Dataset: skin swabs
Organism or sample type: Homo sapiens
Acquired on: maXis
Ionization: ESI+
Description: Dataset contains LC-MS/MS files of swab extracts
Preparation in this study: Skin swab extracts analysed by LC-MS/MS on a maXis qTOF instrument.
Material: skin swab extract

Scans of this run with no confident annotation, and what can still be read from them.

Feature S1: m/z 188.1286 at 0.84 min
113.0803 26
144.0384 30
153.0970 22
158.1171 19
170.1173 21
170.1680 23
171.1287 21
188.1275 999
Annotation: Mass differences fit H2O to 170.1173, CH2O to 158.1171. Main product ions: 170.1173 C9H16NO2+, 158.1171 C8H16NO2+. Ion formula probably C9H18NO3+.

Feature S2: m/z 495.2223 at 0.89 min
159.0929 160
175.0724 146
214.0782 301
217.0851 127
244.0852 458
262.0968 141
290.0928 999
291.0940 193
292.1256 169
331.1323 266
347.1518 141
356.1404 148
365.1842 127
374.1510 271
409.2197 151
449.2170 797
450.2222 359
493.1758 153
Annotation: Mass differences fit CH2O2 to 449.2170, C3H2O3 to 409.2197. Formula candidates: C26H31N4O6+ 0.08.

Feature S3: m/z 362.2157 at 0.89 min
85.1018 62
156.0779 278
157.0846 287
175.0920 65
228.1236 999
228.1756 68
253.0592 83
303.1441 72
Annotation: Formula candidates: C17H32NO7+ 0.54. Assuming C17H32NO7+: fragments: 303.1441 C14H23O7+, 228.1756 C16H22N+, 228.1236 C11H18NO4+, 157.0846 C8H13O3+.

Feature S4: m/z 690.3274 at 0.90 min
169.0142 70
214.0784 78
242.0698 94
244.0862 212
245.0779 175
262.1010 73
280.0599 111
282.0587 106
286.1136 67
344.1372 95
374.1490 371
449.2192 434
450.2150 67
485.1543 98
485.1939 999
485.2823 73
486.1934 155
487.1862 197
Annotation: Formula candidates: C39H48NO10+ 0.11.

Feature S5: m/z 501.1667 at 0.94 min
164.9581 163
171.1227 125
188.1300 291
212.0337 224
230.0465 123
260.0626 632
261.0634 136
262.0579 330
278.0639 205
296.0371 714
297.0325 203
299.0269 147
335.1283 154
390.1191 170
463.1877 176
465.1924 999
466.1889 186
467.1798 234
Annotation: Mass differences fit H2S to 467.1798, HCl to 465.1924.

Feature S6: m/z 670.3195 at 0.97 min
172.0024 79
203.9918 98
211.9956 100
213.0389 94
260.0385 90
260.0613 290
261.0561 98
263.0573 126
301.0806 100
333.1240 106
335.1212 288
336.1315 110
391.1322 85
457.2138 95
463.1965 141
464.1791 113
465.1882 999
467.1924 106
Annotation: Formula candidates: C34H49NNaO11+ 0.10.

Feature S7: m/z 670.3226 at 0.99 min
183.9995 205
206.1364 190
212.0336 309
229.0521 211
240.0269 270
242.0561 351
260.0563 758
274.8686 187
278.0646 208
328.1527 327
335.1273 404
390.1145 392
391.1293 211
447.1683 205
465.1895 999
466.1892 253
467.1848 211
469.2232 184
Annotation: Formula candidates: C36H48NO11+ 0.15.

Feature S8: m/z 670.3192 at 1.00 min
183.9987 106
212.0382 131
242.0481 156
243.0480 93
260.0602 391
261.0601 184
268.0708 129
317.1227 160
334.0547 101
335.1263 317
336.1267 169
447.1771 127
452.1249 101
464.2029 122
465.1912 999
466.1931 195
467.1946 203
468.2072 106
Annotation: Formula candidates: C34H49NNaO11+ 0.10.

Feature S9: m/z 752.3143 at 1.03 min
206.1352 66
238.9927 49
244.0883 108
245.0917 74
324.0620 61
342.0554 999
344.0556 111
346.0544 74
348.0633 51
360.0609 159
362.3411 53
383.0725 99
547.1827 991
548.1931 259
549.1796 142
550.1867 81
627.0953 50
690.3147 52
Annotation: Formula candidates: C36H50NO16+ 0.14.

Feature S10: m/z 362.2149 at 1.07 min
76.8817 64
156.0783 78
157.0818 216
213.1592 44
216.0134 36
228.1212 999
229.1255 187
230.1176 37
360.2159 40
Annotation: Formula candidates: C15H33NNaO7+ 0.08.

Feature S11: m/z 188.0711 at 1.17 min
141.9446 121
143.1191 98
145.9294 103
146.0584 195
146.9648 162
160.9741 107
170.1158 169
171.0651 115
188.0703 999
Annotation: The ion is C11H10NO2+. This scan alone may not settle the call.

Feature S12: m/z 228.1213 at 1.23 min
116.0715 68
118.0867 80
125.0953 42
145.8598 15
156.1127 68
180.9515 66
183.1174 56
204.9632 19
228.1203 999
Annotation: [M+Na]+ of C9H19NO4, probably Dexpanthenol, CC(C)(CO)C(O)C(=O)NCCCO. Another ion of the same compound would help confirm this.

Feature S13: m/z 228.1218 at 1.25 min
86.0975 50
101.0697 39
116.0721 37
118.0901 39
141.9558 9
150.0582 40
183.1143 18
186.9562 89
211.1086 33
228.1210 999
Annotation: The ion is C9H19NNaO4+. Another ion of the same compound would help confirm this.

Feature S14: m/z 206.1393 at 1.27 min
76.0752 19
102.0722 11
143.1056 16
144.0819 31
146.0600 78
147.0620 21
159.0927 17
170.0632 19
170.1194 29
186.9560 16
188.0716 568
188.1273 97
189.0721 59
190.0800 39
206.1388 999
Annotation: Mass differences fit H2O to 188.1273. The ion is C9H20NO4+.

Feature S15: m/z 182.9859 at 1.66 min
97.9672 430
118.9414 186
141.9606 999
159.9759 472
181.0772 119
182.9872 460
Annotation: Likely inorganic or metal-containing ion. This scan alone may not settle the call.

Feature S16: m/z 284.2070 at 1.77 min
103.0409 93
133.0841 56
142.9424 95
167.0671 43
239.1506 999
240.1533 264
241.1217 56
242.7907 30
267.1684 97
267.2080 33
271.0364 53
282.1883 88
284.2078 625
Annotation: Mass differences fit C2H7N to 239.1506. Likely formula C12H26O6 ([M+NH4]+, ion C12H30NO6+). Class: Organooxygen compounds. This scan alone may not settle the call.
Possible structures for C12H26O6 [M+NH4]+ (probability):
3,6,9,12,15-Pentaoxaheptadecan-1-ol, CCOCCOCCOCCOCCOCCO: 0.44
something else: 0.56

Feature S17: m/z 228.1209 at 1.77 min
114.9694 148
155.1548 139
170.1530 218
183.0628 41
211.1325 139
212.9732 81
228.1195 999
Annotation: Mass differences fit C2H7N to 183.0628.

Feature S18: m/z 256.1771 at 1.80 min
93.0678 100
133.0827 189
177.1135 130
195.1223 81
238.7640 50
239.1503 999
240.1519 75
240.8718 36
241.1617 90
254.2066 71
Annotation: Mass differences fit NH3 to 239.1503. [M+NH4]+ of C10H22O6, probably pentaethylene glycol, OCCOCCOCCOCCOCCO. This scan alone may not settle the call.
Possible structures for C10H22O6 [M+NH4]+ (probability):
pentaethylene glycol, OCCOCCOCCOCCOCCO: 0.82
something else: 0.18

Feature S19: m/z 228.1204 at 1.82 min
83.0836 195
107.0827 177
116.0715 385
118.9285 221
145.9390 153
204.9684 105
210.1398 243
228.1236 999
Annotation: Ion formula probably C11H18NO4+. This scan alone may not settle the call.

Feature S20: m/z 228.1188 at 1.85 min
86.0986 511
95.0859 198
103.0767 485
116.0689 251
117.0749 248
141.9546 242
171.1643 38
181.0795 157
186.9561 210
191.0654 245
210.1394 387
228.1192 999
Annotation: The ion is C9H19NNaO4+. Another ion of the same compound would help confirm this.

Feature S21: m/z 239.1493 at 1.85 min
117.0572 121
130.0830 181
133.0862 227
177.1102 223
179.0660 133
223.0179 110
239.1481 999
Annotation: The ion is C10H23O6+. This scan alone may not settle the call.

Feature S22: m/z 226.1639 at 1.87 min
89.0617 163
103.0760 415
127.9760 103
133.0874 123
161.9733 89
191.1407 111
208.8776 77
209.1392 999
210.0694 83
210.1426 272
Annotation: Mass differences fit NH3 to 209.1392. Ion formula probably C9H24NO5+. Another ion of the same compound would help confirm this.

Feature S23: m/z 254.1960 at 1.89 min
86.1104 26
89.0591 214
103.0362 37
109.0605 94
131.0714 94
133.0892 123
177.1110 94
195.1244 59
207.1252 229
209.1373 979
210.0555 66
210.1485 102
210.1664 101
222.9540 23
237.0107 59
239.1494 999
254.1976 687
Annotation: Mass differences fit C2H7N to 209.1373.

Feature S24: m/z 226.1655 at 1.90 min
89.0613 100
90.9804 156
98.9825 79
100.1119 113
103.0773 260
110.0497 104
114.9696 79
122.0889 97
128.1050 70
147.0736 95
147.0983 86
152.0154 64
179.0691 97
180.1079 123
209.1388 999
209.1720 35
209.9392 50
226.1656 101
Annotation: Mass differences fit NH3 to 209.1388.

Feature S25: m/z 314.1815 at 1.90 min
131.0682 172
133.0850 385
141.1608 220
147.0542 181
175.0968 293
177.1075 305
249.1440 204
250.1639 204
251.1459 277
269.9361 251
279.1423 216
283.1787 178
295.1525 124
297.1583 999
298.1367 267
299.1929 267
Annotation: Mass differences fit H2O + NH3 to 279.1423, CH2O2 + H2O to 250.1639. Ion formula probably C12H28NO8+. This scan alone may not settle the call.
